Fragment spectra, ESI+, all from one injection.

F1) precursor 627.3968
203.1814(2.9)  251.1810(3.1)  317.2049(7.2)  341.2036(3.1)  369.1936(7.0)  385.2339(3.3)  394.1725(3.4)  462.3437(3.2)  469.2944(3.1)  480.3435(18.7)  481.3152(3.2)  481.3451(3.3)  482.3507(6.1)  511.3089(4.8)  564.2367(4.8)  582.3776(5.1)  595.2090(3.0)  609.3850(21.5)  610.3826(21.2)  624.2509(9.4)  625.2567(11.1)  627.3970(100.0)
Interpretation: Precursor loses H2O to 609.3850, CH3NO to 582.3776. No formula scored well. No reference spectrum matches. Observed at 6.8 min.

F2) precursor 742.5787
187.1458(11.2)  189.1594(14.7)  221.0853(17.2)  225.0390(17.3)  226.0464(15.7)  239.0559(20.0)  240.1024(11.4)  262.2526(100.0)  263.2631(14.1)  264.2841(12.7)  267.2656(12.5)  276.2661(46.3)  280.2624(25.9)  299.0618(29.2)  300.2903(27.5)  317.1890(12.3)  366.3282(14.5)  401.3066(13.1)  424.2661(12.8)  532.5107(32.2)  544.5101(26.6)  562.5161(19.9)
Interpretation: Tentatively the lipid HexCer 36:2;O3 (C42H79NO9, [M+H]+). This scan alone may not settle the call. Observed at 10.0 min.
Peak formulas, by exact mass: m/z 225.0390 C10H9O6+; m/z 226.0464 C10H10O6+•; m/z 239.0559 C11H11O6+; m/z 240.1024 C15H14NO2+; m/z 262.2526 C18H32N+; m/z 280.2624 C18H34NO+; m/z 300.2903 C18H38NO2+; m/z 317.1890 C23H25O+; m/z 366.3282 C27H42+•; m/z 401.3066 C29H39N+•; m/z 532.5107 C35H66NO2+; m/z 544.5101 C36H66NO2+; m/z 562.5161 C36H68NO3+

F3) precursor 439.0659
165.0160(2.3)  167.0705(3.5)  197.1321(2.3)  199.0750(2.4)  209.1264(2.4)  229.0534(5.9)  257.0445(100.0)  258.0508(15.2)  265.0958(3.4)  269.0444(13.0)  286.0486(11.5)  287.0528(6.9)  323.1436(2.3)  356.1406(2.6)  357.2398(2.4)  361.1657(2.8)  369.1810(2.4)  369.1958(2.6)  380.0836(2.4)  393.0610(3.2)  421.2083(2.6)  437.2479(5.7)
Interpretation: Tentative composition C22H15O10+. Observed at 4.3 min.
Peak formulas, by exact mass: m/z 257.0445 C14H9O5+; m/z 269.0444 C15H9O5+

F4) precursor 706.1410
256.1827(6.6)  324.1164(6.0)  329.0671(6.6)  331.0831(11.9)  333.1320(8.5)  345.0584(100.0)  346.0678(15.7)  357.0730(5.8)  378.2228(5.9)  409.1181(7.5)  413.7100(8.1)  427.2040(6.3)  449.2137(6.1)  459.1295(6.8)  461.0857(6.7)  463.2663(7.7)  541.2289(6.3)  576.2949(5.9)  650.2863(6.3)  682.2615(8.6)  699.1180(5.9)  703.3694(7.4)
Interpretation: [2M+NH4]+ of C17H12O8; best candidate, uncertain: COc1cc2c(=O)oc3c(OC)c(O)cc4c(=O)oc(c1OC)c2c34. Class: Tannins. Another ion of the same compound would help confirm this. Observed at 4.8 min.
Peak formulas, by exact mass: m/z 331.0831 C20H13NO4+•; m/z 346.0678 C17H14O8+•; m/z 461.0857 C25H17O9+

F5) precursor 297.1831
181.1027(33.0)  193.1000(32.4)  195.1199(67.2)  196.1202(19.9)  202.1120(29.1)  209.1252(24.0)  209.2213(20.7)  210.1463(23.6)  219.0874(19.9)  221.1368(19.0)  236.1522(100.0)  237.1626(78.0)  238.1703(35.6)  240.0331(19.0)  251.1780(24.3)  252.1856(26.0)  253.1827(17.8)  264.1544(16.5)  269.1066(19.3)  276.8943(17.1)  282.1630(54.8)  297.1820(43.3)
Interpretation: Precursor loses CH2O2 to 251.1780, C2H4O2 to 237.1626. No formula scored well. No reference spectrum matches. Observed at 4.8 min.

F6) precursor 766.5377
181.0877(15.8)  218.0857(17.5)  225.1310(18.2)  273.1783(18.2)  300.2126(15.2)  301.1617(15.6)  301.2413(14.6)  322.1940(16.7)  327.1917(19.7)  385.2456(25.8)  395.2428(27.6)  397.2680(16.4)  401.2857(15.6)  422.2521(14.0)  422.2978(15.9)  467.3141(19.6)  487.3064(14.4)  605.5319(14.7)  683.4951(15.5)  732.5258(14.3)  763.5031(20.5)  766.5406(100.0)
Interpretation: Ion formula C43H77NO8P+; adduct and structure open. This scan alone may not settle the call. Observed at 8.7 min.

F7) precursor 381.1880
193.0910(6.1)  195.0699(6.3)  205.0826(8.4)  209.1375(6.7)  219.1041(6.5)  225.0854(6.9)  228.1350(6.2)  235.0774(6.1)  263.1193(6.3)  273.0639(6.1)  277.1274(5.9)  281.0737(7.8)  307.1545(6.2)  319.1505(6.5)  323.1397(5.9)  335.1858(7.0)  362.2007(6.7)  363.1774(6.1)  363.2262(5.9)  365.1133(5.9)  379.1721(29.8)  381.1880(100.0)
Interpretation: Tentative composition C18H30NaO7+. The call may need more than this one scan. Observed at 3.3 min.

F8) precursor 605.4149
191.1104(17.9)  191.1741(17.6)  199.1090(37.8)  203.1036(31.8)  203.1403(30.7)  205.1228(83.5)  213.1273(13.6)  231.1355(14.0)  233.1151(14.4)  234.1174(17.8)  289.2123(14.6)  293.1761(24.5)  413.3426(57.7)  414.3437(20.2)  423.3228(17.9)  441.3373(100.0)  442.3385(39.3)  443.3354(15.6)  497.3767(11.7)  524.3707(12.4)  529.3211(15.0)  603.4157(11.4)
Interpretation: Tentative composition C34H57N2O7+. Observed at 6.8 min.
Peak formulas, by exact mass: m/z 205.1228 C13H17O2+; m/z 213.1273 C15H17O+; m/z 289.2123 C14H29N2O4+; m/z 293.1761 C20H23NO+•; m/z 413.3426 C28H45O2+; m/z 423.3228 C24H43N2O4+; m/z 441.3373 C29H45O3+; m/z 443.3354 C25H47O6+

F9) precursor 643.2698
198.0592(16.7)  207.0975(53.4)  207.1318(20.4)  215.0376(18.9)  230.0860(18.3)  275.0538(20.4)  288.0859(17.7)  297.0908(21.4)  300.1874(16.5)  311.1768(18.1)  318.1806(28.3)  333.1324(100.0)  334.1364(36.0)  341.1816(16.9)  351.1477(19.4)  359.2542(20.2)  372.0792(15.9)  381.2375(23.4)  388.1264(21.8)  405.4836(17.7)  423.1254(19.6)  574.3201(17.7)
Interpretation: Tentative composition C32H44NaO12+. This scan alone may not settle the call. Observed at 3.4 min.

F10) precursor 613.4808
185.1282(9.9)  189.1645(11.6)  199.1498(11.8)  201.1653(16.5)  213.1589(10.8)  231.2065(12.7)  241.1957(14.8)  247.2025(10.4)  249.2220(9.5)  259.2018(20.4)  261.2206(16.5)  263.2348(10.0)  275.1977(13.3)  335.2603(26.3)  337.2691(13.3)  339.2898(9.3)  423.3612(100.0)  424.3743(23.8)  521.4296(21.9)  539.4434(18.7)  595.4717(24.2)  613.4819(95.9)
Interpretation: C39H65O5+; most likely C39H64O5 as [M+H]+. No structure assigned. This scan alone may not settle the call. Observed at 9.7 min.
Peak formulas, by exact mass: m/z 189.1645 C14H21+; m/z 241.1957 C18H25+; m/z 249.2220 C17H29O+; m/z 261.2206 C18H29O+; m/z 339.2898 C21H39O3+; m/z 423.3612 C30H47O+; m/z 539.4434 C36H59O3+ loss of C3H6O2; m/z 595.4717 C39H63O4+ loss of H2O; m/z 613.4819 precursor

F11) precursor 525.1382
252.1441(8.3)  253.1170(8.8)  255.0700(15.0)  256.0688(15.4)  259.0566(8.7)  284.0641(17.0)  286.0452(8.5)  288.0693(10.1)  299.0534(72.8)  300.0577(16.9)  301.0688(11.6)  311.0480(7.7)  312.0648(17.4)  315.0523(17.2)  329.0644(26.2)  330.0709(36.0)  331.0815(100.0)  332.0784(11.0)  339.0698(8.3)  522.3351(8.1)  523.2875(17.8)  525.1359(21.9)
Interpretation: C27H25O11+; most likely C27H24O11 as [M+H]+. No structure assigned. This scan alone may not settle the call. Observed at 4.8 min.
Peak formulas, by exact mass: m/z 255.0700 C8H15O9+; m/z 299.0534 C16H11O6+; m/z 329.0644 C17H13O7+; m/z 331.0815 C17H15O7+; m/z 339.0698 C15H15O9+; m/z 525.1359 precursor
Possible structures for C27H24O11 [M+H]+ (probability): COc1cc(C(=O)C(CO)Oc2c(OC)cc(-c3cc(=O)c4c(O)cc(O)cc4o3)cc2OC)ccc1O (in silico) (0.15); other (0.85)

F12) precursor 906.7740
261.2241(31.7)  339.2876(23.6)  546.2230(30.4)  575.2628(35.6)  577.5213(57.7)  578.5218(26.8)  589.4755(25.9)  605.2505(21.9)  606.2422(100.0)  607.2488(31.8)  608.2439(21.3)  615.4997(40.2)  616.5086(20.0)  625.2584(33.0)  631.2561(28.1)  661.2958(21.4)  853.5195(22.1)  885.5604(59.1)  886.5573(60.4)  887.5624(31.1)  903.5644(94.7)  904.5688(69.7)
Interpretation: Tentative composition C55H104NO8+. The call may need more than this one scan. Much of the strong signal is not assigned to this ion. Observed at 9.6 min.

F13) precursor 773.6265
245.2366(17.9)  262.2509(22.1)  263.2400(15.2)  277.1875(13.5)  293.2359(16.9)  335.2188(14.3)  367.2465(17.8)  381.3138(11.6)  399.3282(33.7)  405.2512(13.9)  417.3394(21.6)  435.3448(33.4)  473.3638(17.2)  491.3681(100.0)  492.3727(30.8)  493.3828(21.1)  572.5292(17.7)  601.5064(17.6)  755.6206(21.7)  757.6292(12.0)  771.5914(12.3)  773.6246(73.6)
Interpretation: Tentative composition C48H85O7+. Another ion of the same compound would help confirm this. Much of the strong signal is not assigned to this ion. Observed at 10.6 min.

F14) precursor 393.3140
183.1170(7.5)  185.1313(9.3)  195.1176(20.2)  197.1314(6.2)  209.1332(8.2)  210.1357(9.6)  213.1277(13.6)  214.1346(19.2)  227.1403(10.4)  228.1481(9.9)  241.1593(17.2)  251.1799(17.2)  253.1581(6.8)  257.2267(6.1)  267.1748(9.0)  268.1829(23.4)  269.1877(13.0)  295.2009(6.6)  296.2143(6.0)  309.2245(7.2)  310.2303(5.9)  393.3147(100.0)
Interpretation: Tentative composition C28H41O+. Observed at 9.6 min.
Peak formulas, by exact mass: m/z 183.1170 C14H15+; m/z 195.1176 C15H15+; m/z 197.1314 C15H17+; m/z 209.1332 C16H17+; m/z 213.1277 C15H17O+; m/z 214.1346 C15H18O+•; m/z 241.1593 C17H21O+; m/z 251.1799 C19H23+; m/z 253.1581 C18H21O+; m/z 257.2267 C19H29+; m/z 267.1748 C19H23O+; m/z 268.1829 C19H24O+•; m/z 296.2143 C21H28O+•; m/z 310.2303 C22H30O+•; m/z 393.3147 precursor

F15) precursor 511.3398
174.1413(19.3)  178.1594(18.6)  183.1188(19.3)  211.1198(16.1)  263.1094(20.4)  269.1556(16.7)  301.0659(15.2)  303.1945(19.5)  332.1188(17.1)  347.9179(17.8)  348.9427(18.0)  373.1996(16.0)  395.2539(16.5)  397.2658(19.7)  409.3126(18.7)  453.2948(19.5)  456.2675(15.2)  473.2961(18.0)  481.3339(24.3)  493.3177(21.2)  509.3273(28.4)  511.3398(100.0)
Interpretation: Tentative composition C30H48NaO5+. This scan alone may not settle the call. Much of the strong signal is not assigned to this ion. Observed at 6.5 min.

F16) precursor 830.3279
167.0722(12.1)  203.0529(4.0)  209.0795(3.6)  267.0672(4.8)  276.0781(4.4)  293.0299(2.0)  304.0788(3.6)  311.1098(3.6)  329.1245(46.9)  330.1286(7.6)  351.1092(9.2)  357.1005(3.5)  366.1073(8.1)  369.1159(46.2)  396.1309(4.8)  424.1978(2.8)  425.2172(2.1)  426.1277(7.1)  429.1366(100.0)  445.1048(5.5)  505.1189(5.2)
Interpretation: Tentatively 8-O-acetylharpagide, CC(=O)OC1(C)CC(O)C2(O)C=COC(OC3OC(CO)C(O)C(O)C3O)C12 or a related isomer (C17H26O11, [2M+NH4]+). Class: Prenol lipids. Another ion of the same compound would help confirm this. Observed at 2.7 min.
Peak formulas, by exact mass: m/z 167.0722 C12H9N+•; m/z 329.1245 C18H19NO5+•; m/z 369.1159 C17H21O9+; m/z 429.1366 C19H25O11+; m/z 505.1189 C20H25O15+

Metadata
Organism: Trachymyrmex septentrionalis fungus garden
MS platform: maXis
This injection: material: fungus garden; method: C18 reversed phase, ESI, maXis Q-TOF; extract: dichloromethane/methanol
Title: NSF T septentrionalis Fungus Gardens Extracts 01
